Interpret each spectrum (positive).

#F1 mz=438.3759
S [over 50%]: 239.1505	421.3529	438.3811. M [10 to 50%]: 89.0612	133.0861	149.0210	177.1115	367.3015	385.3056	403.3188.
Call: C23H52NO6+; most likely C23H48O6 as [M+NH4]+. No structure assigned. This scan alone may not settle the call. Elutes at 65 s.
Candidates for C23H48O6 [M+NH4]+, with the chance of each: 2-[2-[2-[2-(2-tridecoxyethoxy)ethoxy]ethoxy]ethoxy]ethanol, CCCCCCCCCCCCCOCCOCCOCCOCCOCCO 41%; other 59%
Fragment ions: m/z 438.3811 precursor; m/z 421.3529 C23H49O6+ (NH3 lost); m/z 239.1505 C10H23O6+ (C13H29N lost)

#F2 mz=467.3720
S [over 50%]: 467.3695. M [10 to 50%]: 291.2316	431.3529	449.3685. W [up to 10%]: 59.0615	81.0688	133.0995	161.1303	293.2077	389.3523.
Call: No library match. No formula scored well. Mass differences fit 2 H2O to 431.3529. Small ions: 59.0615 C2H7N2+. Elutes at 72 s.

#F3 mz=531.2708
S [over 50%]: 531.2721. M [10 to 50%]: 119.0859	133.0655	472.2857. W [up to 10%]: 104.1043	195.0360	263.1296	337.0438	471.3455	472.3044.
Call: Best ion formula, uncertain: C33H39O6+. This ion alone may not settle the call. Elutes at 139 s.
Fragment ions: m/z 531.2721 precursor; m/z 263.1296 C15H19O4+; m/z 133.0655 C9H9O+; m/z 119.0859 C9H11+

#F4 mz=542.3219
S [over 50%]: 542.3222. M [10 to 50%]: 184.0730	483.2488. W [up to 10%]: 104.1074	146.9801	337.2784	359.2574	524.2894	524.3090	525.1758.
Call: Best ion formula, uncertain: C28H49NO7P+. Elutes at 73 s.
Fragment ions: m/z 542.3222 precursor; m/z 359.2574 C23H35O3+ (C5H14NO4P lost); m/z 337.2784 C24H35N+•; m/z 184.0730 C5H15NO4P+; m/z 104.1074 C5H14NO+

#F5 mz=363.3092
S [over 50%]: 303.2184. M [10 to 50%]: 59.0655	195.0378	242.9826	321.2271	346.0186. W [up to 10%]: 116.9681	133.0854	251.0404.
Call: Best ion formula, uncertain: C20H43O5+. This scan alone may not settle the call. Some main peaks are unassigned, so the spectrum may be mixed. Elutes at 115 s.

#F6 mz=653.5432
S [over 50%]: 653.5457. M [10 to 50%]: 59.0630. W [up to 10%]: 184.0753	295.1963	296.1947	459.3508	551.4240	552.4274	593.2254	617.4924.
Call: Best ion formula, uncertain: C38H73N2O6+. This ion alone may not settle the call. Elutes at 142 s.

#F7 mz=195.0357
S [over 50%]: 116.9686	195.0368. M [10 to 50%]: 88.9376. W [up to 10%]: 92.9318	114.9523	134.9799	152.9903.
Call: Reads as inorganic or metal-containing ion. Elutes at 69 s.

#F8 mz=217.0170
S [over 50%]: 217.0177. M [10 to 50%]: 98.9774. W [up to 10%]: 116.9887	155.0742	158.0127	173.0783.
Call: Reads as iron adduct ion (FeC10H11NO+). Elutes at 69 s.

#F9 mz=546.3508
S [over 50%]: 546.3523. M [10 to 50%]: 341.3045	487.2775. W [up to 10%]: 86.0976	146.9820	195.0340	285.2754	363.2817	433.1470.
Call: Probably LPC 18:0, C26H54NO7P, as [M+Na]+. Elutes at 142 s.

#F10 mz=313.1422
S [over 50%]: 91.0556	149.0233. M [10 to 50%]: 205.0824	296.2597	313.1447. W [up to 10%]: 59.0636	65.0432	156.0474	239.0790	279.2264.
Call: Ion formula C19H21O4+; adduct and structure open. This scan alone may not settle the call. Elutes at 66 s.

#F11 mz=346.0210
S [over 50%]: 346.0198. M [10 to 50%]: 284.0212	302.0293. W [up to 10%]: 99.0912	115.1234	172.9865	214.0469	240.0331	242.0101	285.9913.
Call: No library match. No formula scored well. Small ions: 115.1234 C6H15N2+, 99.0912 C5H11N2+. Elutes at 64 s.

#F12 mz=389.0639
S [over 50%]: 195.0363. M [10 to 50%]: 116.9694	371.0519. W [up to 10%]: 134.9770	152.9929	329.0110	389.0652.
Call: Possibly a dimer of the ion at 195.0363. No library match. Formula candidates: C19H13F3N2O2P+ 0.47. Elutes at 141 s.

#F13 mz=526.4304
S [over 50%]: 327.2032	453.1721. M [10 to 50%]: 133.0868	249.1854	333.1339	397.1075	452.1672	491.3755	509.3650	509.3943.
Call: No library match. No formula scored well. Small ions: 133.0868 C6H13O3+. Elutes at 54 s.

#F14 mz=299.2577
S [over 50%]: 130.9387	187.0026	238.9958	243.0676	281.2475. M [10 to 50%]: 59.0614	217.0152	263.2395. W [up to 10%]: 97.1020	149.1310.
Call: Best ion formula, uncertain: C18H35O3+. Some main peaks are unassigned, so the spectrum may be mixed. Elutes at 63 s.

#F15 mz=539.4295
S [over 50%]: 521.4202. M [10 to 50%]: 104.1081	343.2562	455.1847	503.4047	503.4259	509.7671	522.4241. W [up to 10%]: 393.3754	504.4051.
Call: Best ion formula, uncertain: C32H59O6+. Elutes at 90 s.

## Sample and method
Organism: Homo sapiens
This injection: material: fasted plasma; method: positive mode QTOF; clinical group: healthy control
Study: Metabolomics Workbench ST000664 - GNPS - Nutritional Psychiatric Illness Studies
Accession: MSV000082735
